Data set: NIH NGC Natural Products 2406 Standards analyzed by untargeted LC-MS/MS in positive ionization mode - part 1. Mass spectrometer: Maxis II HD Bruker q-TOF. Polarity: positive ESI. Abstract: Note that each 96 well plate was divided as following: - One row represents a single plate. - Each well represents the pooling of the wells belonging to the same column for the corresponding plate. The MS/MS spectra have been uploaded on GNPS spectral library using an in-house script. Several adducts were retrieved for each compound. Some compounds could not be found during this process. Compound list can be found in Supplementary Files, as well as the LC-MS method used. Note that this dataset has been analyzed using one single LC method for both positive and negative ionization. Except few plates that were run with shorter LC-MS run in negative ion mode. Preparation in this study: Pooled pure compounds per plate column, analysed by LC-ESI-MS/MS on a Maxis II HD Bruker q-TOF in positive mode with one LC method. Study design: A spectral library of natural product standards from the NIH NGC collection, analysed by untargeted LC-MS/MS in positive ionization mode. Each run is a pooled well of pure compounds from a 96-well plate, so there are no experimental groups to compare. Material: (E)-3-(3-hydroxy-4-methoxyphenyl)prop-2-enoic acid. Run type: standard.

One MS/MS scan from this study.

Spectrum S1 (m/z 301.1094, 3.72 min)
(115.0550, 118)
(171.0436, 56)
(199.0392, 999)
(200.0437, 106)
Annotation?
Tentative composition C17H17O5+.
Peak formulas, by exact mass: m/z 199.0392 C12H7O3+; m/z 171.0436 C11H7O2+; m/z 115.0550 C9H7+
